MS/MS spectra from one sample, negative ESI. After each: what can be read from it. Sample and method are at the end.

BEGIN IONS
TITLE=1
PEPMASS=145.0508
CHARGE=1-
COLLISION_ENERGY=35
57.9061 2
64.0180 4 C4H2N- (C3H3N3 lost)
65.0133 6 C3HN2- (C4H4N2 lost)
65.9554 2
67.0142 2
69.0582 2
69.9446 2
77.0132 8 C4HN2- (C3H4N2 lost)
91.0290 4
104.0240 3
105.0320 3
118.0398 100 C6H4N3- (HCN lost)
145.0509 45 C7H5N4- precursor
END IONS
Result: C7H5N4-; most likely C7H6N4 as [M-H]-. No structure assigned. It comes off at 1344 s.

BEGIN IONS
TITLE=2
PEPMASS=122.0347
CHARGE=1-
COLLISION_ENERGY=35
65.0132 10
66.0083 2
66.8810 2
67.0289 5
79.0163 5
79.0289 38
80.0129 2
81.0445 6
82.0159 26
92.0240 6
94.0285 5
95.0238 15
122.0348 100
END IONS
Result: Mass differences fit HCN to 95.0238, CH2O to 92.0240, HNCO to 79.0289. Fragments with one fitting formula: 95.0238 C4H3N2O-, 92.0240 C4H2N3-, 80.0129 C4H2NO-, 79.0289 C4H3N2-, 67.0289 C3H3N2-. Formula: undetermined. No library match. It comes off at 1345 s.

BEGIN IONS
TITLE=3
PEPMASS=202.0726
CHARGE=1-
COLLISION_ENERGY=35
65.0132 34 C3HN2-
65.9972 17 C3NO-
74.9924 19
82.0398 36 C3H4N3-
91.0290 19 C5H3N2-
93.0445 25 C5H5N2-
106.0397 34 C5H4N3- (C4H4N2O lost)
107.0601 13 C6H7N2- (C3HN3O lost)
119.0240 20
121.0506 18 C5H5N4- (C4H3NO lost)
124.0503 13 C5H6N3O- (C4H2N2 lost)
132.0558 52 C7H6N3- (C2H2N2O lost)
133.0394 26 C7H5N2O- (C2H3N3 lost)
133.0508 31 C6H5N4- (C3H3NO lost)
134.0350 16 C6H4N3O- (C3H4N2 lost)
148.0506 21 C7H6N3O- (C2H2N2 lost)
159.0665 15 C8H7N4- (HNCO lost)
160.0506 23 C8H6N3O- (CH2N2 lost)
161.0463 15
162.0536 22 C7H6N4O-•
175.0616 100 C8H7N4O- (HCN lost)
202.0719 43 C9H8N5O- precursor
END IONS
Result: Best ion formula, uncertain: C9H8N5O-. It comes off at 1345 s.

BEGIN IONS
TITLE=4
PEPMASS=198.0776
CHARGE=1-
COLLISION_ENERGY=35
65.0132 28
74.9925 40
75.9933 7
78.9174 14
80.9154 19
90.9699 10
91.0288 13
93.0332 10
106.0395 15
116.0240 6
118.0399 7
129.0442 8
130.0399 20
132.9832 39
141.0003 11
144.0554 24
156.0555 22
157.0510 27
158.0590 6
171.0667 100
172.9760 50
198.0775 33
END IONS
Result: Fragments with one fitting formula: 129.0442 C8H5N2-, 106.0395 C5H4N3-, 91.0288 C5H3N2-. Formula: undetermined. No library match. It comes off at 1345 s.

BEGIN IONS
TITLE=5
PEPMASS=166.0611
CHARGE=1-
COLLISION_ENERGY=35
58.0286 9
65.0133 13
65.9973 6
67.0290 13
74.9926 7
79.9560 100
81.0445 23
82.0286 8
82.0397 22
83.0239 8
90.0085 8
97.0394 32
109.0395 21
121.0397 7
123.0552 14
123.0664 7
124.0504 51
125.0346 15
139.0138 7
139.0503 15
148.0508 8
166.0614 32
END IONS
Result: Mass differences fit C2H2O to 124.0504, HNCO to 123.0552. Fragments with one fitting formula: 123.0552 C6H7N2O-, 109.0395 C5H5N2O-, 97.0394 C4H5N2O-, 83.0239 C3H3N2O-, 82.0397 C3H4N3-, 82.0286 C4H4NO-, 81.0445 C4H5N2-, 67.0290 C3H3N2-, 58.0286 C2H4NO-. Formula: undetermined. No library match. It comes off at 1346 s.

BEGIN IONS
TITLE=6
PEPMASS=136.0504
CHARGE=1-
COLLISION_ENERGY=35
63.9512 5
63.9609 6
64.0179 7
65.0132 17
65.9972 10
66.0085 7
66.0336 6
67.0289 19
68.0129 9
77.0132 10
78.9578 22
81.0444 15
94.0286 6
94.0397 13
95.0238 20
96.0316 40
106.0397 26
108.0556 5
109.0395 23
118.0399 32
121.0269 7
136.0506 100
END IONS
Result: Mass differences fit H2O to 118.0399, HCN to 109.0395, CH2O to 106.0397, C2H2O to 94.0397. Fragments with one fitting formula: 109.0395 C5H5N2O-, 106.0397 C5H4N3-, 95.0238 C4H3N2O-, 94.0397 C4H4N3-, 81.0444 C4H5N2-, 68.0129 C3H2NO-, 67.0289 C3H3N2-, 66.0336 C4H4N-, 64.0179 C4H2N-. Formula: undetermined. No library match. It comes off at 1347 s.

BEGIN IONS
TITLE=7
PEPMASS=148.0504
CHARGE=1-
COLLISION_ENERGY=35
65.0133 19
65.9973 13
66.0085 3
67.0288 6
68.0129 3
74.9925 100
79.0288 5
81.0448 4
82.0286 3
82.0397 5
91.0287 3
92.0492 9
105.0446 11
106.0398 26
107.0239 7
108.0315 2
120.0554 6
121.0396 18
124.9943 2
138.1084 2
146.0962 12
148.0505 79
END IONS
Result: Mass differences fit C2H2O to 106.0398, HNCO to 105.0446. Fragments with one fitting formula: 105.0446 C6H5N2-, 92.0492 C6H6N-, 79.0288 C4H3N2-, 67.0288 C3H3N2-. Formula: undetermined. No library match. It comes off at 1347 s.

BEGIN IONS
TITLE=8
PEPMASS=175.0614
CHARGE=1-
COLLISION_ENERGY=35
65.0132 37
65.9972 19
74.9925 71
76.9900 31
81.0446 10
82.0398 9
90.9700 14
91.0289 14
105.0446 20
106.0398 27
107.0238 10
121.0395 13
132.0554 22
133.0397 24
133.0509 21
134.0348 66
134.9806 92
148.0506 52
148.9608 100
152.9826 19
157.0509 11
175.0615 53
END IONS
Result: Mass differences fit HNCO to 132.0554. Fragments with one fitting formula: 105.0446 C6H5N2-, 91.0289 C5H3N2-, 82.0398 C3H4N3-, 81.0446 C4H5N2-. Formula: undetermined. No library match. It comes off at 1348 s.

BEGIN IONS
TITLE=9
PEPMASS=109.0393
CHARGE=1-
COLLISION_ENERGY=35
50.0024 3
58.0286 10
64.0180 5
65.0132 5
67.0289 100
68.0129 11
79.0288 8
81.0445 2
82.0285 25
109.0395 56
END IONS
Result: Mass differences fit HCN to 82.0285, C2H2O to 67.0289. Fragments with one fitting formula: 82.0285 C4H4NO-, 79.0288 C4H3N2-, 68.0129 C3H2NO-, 67.0289 C3H3N2-. Formula: undetermined. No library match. It comes off at 1348 s.

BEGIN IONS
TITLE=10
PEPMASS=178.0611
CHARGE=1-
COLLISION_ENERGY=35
61.9871 38
65.0132 28 C3HN2-
65.9972 23 C3NO-
67.0290 39 C3H3N2-
68.0129 38 C3H2NO-
81.0446 38 C4H5N2- (C4H3NO2 lost)
82.0398 42 C3H4N3- (C5H4O2 lost)
97.0394 20 C4H5N2O- (C4H3NO lost)
107.0237 19 C5H3N2O- (C3H5NO lost)
109.0396 60 C5H5N2O- (C3H3NO lost)
119.0239 37
121.0396 24 C6H5N2O- (C2H3NO lost)
125.0348 19 C5H5N2O2- (C3H3N lost)
133.0394 21 C7H5N2O- (CH3NO lost)
136.0506 58 C6H6N3O- (C2H2O lost)
137.0344 24 C6H5N2O2- (C2H3N lost)
137.9399 19
148.0508 22 C7H6N3O- (CH2O lost)
151.0504 66 C7H7N2O2- (HCN lost)
151.0620 27
160.0509 20
178.0613 100 C8H8N3O2- precursor
END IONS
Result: Best ion formula, uncertain: C8H8N3O2-. This scan alone may not settle the call. It comes off at 1350 s.

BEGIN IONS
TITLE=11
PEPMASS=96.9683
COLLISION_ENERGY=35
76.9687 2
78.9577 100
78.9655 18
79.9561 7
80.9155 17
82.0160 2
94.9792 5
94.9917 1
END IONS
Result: Reads as inorganic or metal-containing ion. It comes off at 1351 s.

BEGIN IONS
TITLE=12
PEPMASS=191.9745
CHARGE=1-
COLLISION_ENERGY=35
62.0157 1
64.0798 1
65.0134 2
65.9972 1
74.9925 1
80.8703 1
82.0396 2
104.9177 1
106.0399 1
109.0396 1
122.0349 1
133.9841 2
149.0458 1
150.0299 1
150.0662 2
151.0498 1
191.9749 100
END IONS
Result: Reads as inorganic or metal-containing ion. This scan alone may not settle the call. It comes off at 1352 s.

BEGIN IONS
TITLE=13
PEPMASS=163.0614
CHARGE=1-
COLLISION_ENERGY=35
56.9945 4
65.0132 14 C3HN2- (C4H6N2O lost)
65.9973 8 C3NO- (C4H7N3 lost)
66.0085 6
67.0288 3
81.0445 9 C4H5N2- (C3H2N2O lost)
82.0398 36 C3H4N3- (C4H3NO lost)
83.0237 5 C3H3N2O- (C4H4N2 lost)
92.0241 4
95.0602 9 C5H7N2- (C2N2O lost)
97.0395 6 C4H5N2O- (C3H2N2 lost)
106.0399 6 C5H4N3- (C2H3NO lost)
109.0395 5 C5H5N2O- (C2H2N2 lost)
119.0237 4
120.0429 7
120.0555 16 C6H6N3- (HNCO lost)
121.0397 22 C6H5N2O- (CH2N2 lost)
121.0507 100 C5H5N4- (C2H2O lost)
122.0348 6 C5H4N3O- (C2H3N lost)
136.0505 32 C6H6N3O- (HCN lost)
146.0350 9 C7H4N3O- (NH3 lost)
163.0616 37 C7H7N4O- precursor
END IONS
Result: Best ion formula, uncertain: C7H7N4O-. The call may need more than this one scan. It comes off at 1353 s.
Possible structures for C7H8N4O [M-H]- (probability): 2,5-dimethyl-1H-[1,2,4]triazolo[1,5-a]pyrimidin-7-one, Cc1cc(=O)n2[nH]c(C)nc2n1: 0.07 | N-(4-cyano-1-methylpyrazol-5-yl)acetamide, CC(=O)Nc1c(C#N)cnn1C: 0.03 | something else: 0.90

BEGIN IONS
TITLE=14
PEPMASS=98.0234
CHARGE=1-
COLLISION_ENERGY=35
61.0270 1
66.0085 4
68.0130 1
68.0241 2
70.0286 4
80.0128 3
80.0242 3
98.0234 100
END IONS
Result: Mass differences fit H2O to 80.0128, CO to 70.0286, CH2O to 68.0130. Fragments with one fitting formula: 80.0128 C4H2NO-, 70.0286 C3H4NO-, 68.0241 C2H2N3-, 68.0130 C3H2NO-. Formula: undetermined. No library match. It comes off at 1353 s.

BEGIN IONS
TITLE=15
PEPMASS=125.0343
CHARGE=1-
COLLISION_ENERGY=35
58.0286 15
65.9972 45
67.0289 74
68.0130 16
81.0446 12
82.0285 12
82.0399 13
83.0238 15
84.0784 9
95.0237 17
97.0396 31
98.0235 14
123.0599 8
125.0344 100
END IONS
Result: Mass differences fit HCN to 98.0235, CO to 97.0396, CH2O to 95.0237, C2H2O to 83.0238. Fragments with one fitting formula: 98.0235 C4H4NO2-, 97.0396 C4H5N2O-, 95.0237 C4H3N2O-, 83.0238 C3H3N2O-, 82.0285 C4H4NO-, 81.0446 C4H5N2-, 68.0130 C3H2NO-, 67.0289 C3H3N2-, 58.0286 C2H4NO-. Formula: undetermined. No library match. It comes off at 1353 s.

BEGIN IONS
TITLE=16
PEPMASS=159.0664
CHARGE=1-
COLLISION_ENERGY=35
65.0132 48 C3HN2- (C5H6N2 lost)
65.9972 6
74.9925 44
76.9900 10
77.0131 5 C4HN2- (C4H6N2 lost)
78.9176 100
89.0132 8
90.0083 9 C4N3- (C4H7N lost)
90.9700 4
91.0289 13 C5H3N2- (C3H4N2 lost)
93.0525 12
106.0398 84 C5H4N3- (C3H3N lost)
116.0242 7
118.0398 22 C6H4N3- (C2H3N lost)
119.0477 22 C6H5N3-•
132.0193 6
132.0556 44 C7H6N3- (HCN lost)
133.0396 6
133.0506 5 C6H5N4- (C2H2 lost)
144.0430 7
151.0377 4
159.0666 61 C8H7N4- precursor
END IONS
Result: Best ion formula, uncertain: C8H7N4-. The call may need more than this one scan. It comes off at 1353 s.

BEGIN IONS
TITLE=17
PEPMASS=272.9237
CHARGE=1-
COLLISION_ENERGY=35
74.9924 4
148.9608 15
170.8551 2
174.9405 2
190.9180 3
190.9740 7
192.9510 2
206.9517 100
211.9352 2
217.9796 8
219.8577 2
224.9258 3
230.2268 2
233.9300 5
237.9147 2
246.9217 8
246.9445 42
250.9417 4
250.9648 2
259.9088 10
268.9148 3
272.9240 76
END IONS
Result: Reads as inorganic or metal-containing ion. It comes off at 1354 s.

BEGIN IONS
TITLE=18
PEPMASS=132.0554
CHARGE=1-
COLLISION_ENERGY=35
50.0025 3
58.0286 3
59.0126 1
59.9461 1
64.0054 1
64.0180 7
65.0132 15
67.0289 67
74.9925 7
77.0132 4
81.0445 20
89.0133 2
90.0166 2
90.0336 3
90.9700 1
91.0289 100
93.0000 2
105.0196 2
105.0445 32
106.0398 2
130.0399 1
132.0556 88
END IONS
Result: Mass differences fit HCN to 105.0445. Fragments with one fitting formula: 105.0445 C6H5N2-, 91.0289 C5H3N2-, 64.0180 C4H2N-. Formula: undetermined. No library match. It comes off at 1355 s.

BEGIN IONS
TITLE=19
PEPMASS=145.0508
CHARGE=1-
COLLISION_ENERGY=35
50.0023 1
64.0180 6 C4H2N- (C3H3N3 lost)
65.0133 6 C3HN2- (C4H4N2 lost)
66.0085 1
77.0133 9 C4HN2- (C3H4N2 lost)
81.0445 2
86.9803 1
91.0290 3
104.0241 3
105.0322 2
117.0192 1
118.0399 100 C6H4N3- (HCN lost)
145.0510 46 C7H5N4- precursor
END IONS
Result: C7H5N4-; most likely C7H6N4 as [M-H]-. No structure assigned. It comes off at 1355 s.

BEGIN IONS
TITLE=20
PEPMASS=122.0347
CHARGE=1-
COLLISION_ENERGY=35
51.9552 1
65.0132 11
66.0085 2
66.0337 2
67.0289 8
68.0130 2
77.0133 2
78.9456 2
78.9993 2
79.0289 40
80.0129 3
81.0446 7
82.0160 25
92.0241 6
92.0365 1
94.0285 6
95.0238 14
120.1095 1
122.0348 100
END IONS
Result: Mass differences fit HCN to 95.0238, CH2O to 92.0241, HNCO to 79.0289. Fragments with one fitting formula: 95.0238 C4H3N2O-, 92.0241 C4H2N3-, 80.0129 C4H2NO-, 79.0289 C4H3N2-, 67.0289 C3H3N2-. Formula: undetermined. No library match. It comes off at 1355 s.

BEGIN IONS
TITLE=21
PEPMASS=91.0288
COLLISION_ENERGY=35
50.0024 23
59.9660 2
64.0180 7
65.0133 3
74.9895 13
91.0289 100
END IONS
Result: Fragments with one fitting formula: 64.0180 C4H2N-. Formula: undetermined. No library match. The spectrum may be mixed. It comes off at 1356 s.

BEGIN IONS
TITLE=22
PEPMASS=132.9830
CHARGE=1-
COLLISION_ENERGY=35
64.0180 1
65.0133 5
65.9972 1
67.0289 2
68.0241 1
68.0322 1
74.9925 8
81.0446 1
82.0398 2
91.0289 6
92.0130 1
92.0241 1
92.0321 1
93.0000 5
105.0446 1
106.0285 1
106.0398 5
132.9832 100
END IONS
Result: Formula: undetermined. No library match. It comes off at 1357 s.

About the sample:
Mass spectrometer: Q Exactive
Treatment: 13C7,15N-labelled homarine
Dose: 90 nM
Setting: Puget Sound seawater, 8 m depth, summer
Material: marine particulate matter on filter
Latitude and longitude as deposited: 48.15 N, 123.01 W
Time: 96 hours
Method: HILIC negative mode DDA
Dataset: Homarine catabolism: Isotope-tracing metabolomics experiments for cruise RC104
